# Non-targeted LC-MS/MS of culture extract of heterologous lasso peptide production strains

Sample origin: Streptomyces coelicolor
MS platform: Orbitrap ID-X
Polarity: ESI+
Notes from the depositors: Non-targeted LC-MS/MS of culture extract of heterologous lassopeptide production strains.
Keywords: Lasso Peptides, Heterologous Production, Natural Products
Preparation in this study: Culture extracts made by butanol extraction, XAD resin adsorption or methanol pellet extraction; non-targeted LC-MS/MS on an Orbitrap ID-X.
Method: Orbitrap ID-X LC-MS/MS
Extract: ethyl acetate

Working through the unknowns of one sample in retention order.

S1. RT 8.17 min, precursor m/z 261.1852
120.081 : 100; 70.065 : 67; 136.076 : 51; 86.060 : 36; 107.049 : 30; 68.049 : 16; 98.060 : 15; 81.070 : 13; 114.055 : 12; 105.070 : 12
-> Fragments with one fitting formula: 107.049 C7H7O+, 105.070 C8H9+, 81.070 C6H9+, 70.065 C4H8N+, 68.049 C4H6N+. Often a marker: 70.065 (proline immonium); isomers are possible. No confident formula. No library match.

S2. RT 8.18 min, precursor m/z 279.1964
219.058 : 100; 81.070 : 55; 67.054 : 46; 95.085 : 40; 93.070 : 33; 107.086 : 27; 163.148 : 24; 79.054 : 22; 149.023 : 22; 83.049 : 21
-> Composition C17H27O3+; not identified further. Estimated probability 0.99.
Fragment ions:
  m/z 67.054 C5H7+
  m/z 79.054 C6H7+
  m/z 81.070 C6H9+
  m/z 83.049 C5H7O+
  m/z 93.070 C7H9+
  m/z 95.085 C7H11+
  m/z 107.086 C8H11+
  m/z 163.148 C12H19+

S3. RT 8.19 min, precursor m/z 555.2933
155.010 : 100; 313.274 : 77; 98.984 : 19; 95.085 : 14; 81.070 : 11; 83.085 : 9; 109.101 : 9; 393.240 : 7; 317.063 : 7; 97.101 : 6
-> Probably LPI 16:0, C25H49O12P, as [M+H-H2O]+. Estimated probability 0.83.
Fragment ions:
  m/z 81.070 C6H9+
  m/z 83.085 C6H11+
  m/z 95.085 C7H11+
  m/z 97.101 C7H13+
  m/z 98.984 H4O4P+
  m/z 109.101 C8H13+
  m/z 155.010 C3H8O5P+
  m/z 313.274 C19H37O3+
  m/z 317.063 C9H18O10P+
  m/z 393.240 C19H38O6P+

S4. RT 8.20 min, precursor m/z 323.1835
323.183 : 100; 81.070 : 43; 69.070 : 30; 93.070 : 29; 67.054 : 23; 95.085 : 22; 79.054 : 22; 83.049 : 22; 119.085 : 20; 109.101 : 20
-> Fragments with one fitting formula: 119.085 C9H11+, 109.101 C8H13+, 95.085 C7H11+, 93.070 C7H9+, 83.049 C5H7O+, 81.070 C6H9+, 79.054 C6H7+, 69.070 C5H9+, 67.054 C5H7+. Formula candidates: C16H28NaO5+ 0.11. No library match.

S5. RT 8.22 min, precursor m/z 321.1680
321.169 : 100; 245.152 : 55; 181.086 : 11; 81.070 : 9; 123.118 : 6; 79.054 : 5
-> C16H26NaO5+; most likely C16H26O5 as [M+Na]+. No structure assigned. Estimated probability 0.73.
Fragment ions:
  m/z 79.054 C6H7+
  m/z 81.070 C6H9+
  m/z 181.086 C10H13O3+
  m/z 245.152 C14H22NaO2+ (loss of C2H4O3)
  m/z 321.169 C16H26NaO5+ precursor

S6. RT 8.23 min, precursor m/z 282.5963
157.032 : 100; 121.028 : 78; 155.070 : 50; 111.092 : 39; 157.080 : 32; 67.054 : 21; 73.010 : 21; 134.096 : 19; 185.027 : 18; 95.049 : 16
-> Fragments with one fitting formula: 67.054 C5H7+. No confident formula. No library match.

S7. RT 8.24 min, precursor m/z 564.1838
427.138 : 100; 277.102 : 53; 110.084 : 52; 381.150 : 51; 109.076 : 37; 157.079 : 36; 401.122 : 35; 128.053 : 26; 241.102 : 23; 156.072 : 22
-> Fragments with one fitting formula: 109.076 C6H9N2+. Formula candidates: C26H34N3O7S2+ 0.10. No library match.

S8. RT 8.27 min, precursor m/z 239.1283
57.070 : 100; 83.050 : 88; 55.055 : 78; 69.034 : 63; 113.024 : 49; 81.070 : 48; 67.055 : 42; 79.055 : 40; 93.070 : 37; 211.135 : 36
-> C13H19O4+; most likely C13H18O4 as [M+H]+. No structure assigned. Estimated probability 0.86.
Fragment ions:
  m/z 55.055 C4H7+
  m/z 57.070 C4H9+
  m/z 67.055 C5H7+
  m/z 69.034 C4H5O+
  m/z 79.055 C6H7+
  m/z 81.070 C6H9+
  m/z 83.050 C5H7O+
  m/z 93.070 C7H9+
  m/z 113.024 C5H5O3+

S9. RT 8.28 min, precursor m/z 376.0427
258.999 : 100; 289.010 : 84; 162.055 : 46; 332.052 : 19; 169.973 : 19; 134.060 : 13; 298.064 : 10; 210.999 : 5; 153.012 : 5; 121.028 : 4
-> Losses from the precursor: CO2 to 332.052. Formula candidates: C16H14N3O4S2+ 0.78. Top candidate: [M+H]+ of C16H13N3O4S2. If C16H14N3O4S2+: peaks explained: 332.052 C15H14N3O2S2+, 298.064 C15H12N3O2S+, 289.010 C13H9N2O2S2+, 258.999 C12H7N2OS2+, 210.999 C8H7N2OS2+, 169.973 C6H4NOS2+, 162.055 C9H8NO2+, 153.012 C6H5N2OS+, 134.060 C8H8NO+, 121.028 C7H5O2+. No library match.

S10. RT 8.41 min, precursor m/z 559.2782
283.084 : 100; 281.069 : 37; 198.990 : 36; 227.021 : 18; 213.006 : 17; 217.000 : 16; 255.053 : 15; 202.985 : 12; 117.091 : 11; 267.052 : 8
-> Fragments with one fitting formula: 117.091 C6H13O2+. No confident formula. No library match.

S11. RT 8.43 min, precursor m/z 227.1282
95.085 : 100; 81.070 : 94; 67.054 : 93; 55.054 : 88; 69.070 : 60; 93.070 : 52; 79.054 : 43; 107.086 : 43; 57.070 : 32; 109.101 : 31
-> C12H19O4+; most likely C12H18O4 as [M+H]+. No structure assigned. Estimated probability 0.81.
Fragment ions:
  m/z 55.054 C4H7+
  m/z 57.070 C4H9+
  m/z 67.054 C5H7+
  m/z 69.070 C5H9+
  m/z 79.054 C6H7+
  m/z 81.070 C6H9+
  m/z 93.070 C7H9+
  m/z 95.085 C7H11+
  m/z 107.086 C8H11+
  m/z 109.101 C8H13+

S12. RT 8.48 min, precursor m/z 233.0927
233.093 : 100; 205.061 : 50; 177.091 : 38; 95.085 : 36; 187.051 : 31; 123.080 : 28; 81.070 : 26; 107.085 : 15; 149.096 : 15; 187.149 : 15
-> Tentatively nalidixic acid, CCn1cc(C(=O)O)c(=O)c2ccc(C)nc21 (C12H12N2O3, [M+H]+). Estimated probability 0.57.
Candidates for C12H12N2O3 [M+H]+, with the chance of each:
  nalidixic acid, CCn1cc(C(=O)O)c(=O)c2ccc(C)nc21, p=0.57
  none of these, p=0.43
Fragment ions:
  m/z 81.070 C6H9+
  m/z 107.085 C8H11+
  m/z 123.080 C8H11O+
  m/z 149.096 C10H13O+ (loss of C2N2O2)
  m/z 177.091 C11H13O2+ (loss of CN2O)
  m/z 187.051 C10H7N2O2+ (loss of C2H6O)
  m/z 205.061 C10H9N2O3+ (loss of C2H4)
  m/z 233.093 C12H13N2O3+ precursor

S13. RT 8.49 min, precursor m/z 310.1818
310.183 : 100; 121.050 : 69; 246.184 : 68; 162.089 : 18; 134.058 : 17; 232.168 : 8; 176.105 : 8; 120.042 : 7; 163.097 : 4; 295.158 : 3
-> Ion formula probably C15H29NNaO2S+. Another ion of the same compound would help confirm this. Estimated probability 0.69.
Fragment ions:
  m/z 120.042 C5H7NNaO+
  m/z 134.058 C6H9NNaO+
  m/z 162.089 C8H13NNaO+
  m/z 176.105 C9H15NNaO+
  m/z 310.183 C15H29NNaO2S+ precursor

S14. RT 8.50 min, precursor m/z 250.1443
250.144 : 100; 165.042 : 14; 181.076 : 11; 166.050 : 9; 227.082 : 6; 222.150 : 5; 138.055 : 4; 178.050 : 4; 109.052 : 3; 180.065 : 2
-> Ion formula probably C14H20NO3+. Estimated probability 0.81.
Fragment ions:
  m/z 109.052 C6H7NO+•
  m/z 138.055 C7H8NO2+
  m/z 165.042 C8H7NO3+•
  m/z 166.050 C8H8NO3+ (loss of C6H12)
  m/z 178.050 C9H8NO3+ (loss of C5H12)
  m/z 180.065 C9H10NO3+ (loss of C5H10)
  m/z 250.144 C14H20NO3+ precursor

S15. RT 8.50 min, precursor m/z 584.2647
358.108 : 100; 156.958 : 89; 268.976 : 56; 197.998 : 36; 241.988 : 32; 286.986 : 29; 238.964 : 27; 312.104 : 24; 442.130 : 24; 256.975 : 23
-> No confident formula. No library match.

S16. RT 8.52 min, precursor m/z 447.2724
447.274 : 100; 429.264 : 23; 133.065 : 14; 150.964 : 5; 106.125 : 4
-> Ion formula probably C24H40NaO6+.

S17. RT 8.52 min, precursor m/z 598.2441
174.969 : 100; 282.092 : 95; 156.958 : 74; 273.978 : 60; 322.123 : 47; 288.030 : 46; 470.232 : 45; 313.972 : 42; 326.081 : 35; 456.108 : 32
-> Formula candidates: C27H40N3O10S+ 0.13. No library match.

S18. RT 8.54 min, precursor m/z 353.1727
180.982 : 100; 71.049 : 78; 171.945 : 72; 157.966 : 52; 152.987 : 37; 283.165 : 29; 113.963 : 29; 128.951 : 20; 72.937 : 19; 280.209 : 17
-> Fragments with one fitting formula: 71.049 C4H7O+. No confident formula. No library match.

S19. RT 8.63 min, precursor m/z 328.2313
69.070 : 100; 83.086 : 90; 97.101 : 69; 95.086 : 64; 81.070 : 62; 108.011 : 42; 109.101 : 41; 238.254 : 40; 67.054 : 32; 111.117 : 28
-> Ion formula probably C18H34NO2S+. Estimated probability 0.81.
Fragment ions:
  m/z 67.054 C5H7+
  m/z 69.070 C5H9+
  m/z 81.070 C6H9+
  m/z 83.086 C6H11+
  m/z 95.086 C7H11+
  m/z 97.101 C7H13+
  m/z 108.011 C2H6NO2S+
  m/z 109.101 C8H13+
  m/z 111.117 C8H15+

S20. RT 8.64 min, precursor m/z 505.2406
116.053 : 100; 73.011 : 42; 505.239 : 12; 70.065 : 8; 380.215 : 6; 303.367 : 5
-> Fragments with one fitting formula: 70.065 C4H8N+. Formula candidates: C23H41N2O6S2+ 0.10. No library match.

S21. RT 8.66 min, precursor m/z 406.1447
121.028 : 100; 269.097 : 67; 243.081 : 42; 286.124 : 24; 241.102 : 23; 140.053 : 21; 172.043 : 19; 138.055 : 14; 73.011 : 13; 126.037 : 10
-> Fragments with one fitting formula: 138.055 C7H8NO2+. No confident formula. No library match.

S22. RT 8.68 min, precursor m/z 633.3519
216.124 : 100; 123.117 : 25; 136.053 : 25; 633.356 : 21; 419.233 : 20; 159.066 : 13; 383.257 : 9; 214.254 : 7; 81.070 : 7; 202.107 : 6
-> Fragments with one fitting formula: 123.117 C9H15+, 81.070 C6H9+. No confident formula. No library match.

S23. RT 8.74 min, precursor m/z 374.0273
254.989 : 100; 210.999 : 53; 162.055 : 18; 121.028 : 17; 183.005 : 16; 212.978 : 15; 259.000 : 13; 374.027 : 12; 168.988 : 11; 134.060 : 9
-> Formula candidates: C13H13NO10P+ 0.11. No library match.

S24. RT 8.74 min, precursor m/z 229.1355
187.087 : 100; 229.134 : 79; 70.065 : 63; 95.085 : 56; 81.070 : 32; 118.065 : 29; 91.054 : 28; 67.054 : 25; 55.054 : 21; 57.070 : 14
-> Losses from the precursor: C3H6 to 187.087. Fragments with one fitting formula: 95.085 C7H11+, 81.070 C6H9+, 70.065 C4H8N+, 67.054 C5H7+, 57.070 C4H9+, 55.054 C4H7+. Often a marker: 70.065 (proline immonium); isomers are possible. No confident formula. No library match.

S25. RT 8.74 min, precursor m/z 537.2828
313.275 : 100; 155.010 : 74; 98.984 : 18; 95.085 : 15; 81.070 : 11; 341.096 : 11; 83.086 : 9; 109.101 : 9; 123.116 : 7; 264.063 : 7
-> Ion formula probably C25H46O10P+. Another ion of the same compound would help confirm this. Estimated probability 0.85.
Fragment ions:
  m/z 81.070 C6H9+
  m/z 83.086 C6H11+
  m/z 95.085 C7H11+
  m/z 98.984 H4O4P+
  m/z 109.101 C8H13+
  m/z 123.116 C9H15+
  m/z 155.010 C3H8O5P+

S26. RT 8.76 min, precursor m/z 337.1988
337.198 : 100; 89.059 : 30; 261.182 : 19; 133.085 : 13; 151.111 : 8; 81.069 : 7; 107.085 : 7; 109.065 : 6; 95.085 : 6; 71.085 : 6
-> Fragments with one fitting formula: 109.065 C7H9O+, 107.085 C8H11+, 95.085 C7H11+, 89.059 C4H9O2+, 81.069 C6H9+, 71.085 C5H11+. Often a marker: 89.059 (polyethylene glycol unit); isomers are possible. Formula candidates: C17H30NaO5+ 0.11. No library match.

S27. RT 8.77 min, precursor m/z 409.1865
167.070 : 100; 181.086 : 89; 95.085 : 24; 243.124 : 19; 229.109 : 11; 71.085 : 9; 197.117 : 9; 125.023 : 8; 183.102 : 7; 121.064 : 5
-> Ion formula probably C21H29O8+. Estimated probability 0.63.
Fragment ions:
  m/z 71.085 C5H11+
  m/z 95.085 C7H11+
  m/z 121.064 C8H9O+
  m/z 125.023 C6H5O3+
  m/z 167.070 C9H11O3+
  m/z 181.086 C10H13O3+
  m/z 183.102 C10H15O3+
  m/z 197.117 C11H17O3+

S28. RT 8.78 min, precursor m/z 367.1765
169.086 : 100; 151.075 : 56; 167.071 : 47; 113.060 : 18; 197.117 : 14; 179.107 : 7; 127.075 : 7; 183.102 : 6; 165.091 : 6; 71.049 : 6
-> Formula candidates: C19H27O7+ 0.71; C20H23N4O3+ 0.09. If C19H27O7+: fragment formulas: 197.117 C11H17O3+, 183.102 C10H15O3+, 179.107 C11H15O2+, 169.086 C9H13O3+, 167.071 C9H11O3+, 165.091 C10H13O2+, 151.075 C9H11O2+, 127.075 C7H11O2+, 113.060 C6H9O2+, 71.049 C4H7O+. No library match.

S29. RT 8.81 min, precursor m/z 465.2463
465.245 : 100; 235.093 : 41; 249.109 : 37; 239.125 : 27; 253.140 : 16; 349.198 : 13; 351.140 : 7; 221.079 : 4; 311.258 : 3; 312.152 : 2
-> Ion formula probably C23H38NaO8+. Estimated probability 0.73.
Fragment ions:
  m/z 221.079 C10H14NaO4+
  m/z 235.093 C11H16NaO4+
  m/z 239.125 C11H20NaO4+
  m/z 249.109 C12H18NaO4+
  m/z 253.140 C12H22NaO4+
  m/z 311.258 C19H35O3+
  m/z 349.198 C18H30NaO5+
  m/z 351.140 C16H24NaO7+
  m/z 465.245 C23H38NaO8+ precursor

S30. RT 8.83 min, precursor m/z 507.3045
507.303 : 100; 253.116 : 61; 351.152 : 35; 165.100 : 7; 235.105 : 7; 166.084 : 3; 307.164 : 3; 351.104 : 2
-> Ion formula probably C25H44N2NaO7+. Estimated probability 0.57.
Fragment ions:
  m/z 165.100 C7H14N2NaO+
  m/z 166.084 C7H13NNaO2+
  m/z 235.105 C10H16N2NaO3+
  m/z 253.116 C10H18N2NaO4+
  m/z 307.164 C16H23N2O4+
  m/z 351.152 C15H24N2NaO6+
  m/z 507.303 C25H44N2NaO7+ precursor

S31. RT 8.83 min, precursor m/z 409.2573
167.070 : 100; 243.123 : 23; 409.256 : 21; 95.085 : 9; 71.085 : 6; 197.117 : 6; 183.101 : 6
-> Fragments with one fitting formula: 95.085 C7H11+, 71.085 C5H11+. Formula candidates: C21H38NaO6+ 0.23. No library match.

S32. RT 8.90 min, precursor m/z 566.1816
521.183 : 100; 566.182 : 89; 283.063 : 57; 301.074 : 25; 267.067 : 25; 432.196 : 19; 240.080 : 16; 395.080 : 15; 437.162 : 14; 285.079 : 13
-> Formula candidates: C33H28NO8+ 0.41; C25H32N3O10S+ 0.13. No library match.

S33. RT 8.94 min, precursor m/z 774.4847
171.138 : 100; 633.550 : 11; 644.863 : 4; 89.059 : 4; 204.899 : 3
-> Ion formula probably C34H73NNaO16+. Another ion of the same compound would help confirm this. Estimated probability 0.59.
Fragment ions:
  m/z 89.059 C4H9O2+
  m/z 171.138 C10H19O2+

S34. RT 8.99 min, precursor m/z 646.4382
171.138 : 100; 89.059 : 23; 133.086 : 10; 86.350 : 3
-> Likely CCCCCCCC(=O)OCCOCCOCCOCCOCCOCCOCCOCCOCCOCCOCCO (C30H60O13, [M+NH4]+). Estimated probability 0.72.
Candidates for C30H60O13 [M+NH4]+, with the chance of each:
  CCCCCCCC(=O)OCCOCCOCCOCCOCCOCCOCCOCCOCCOCCOCCO, p=0.72
  CCCCC(CC)C(=O)OCCOCCOCCOCCOCCOCCOCCOCCOCCOCCOCCO, p=0.07
  none of these, p=0.21
Fragment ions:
  m/z 89.059 C4H9O2+ (*CCOCCO)
  m/z 133.086 C6H13O3+ (*CCOCCOCCO)
  m/z 171.138 C10H19O2+ (*CCOC(=O)CCCCCCC)
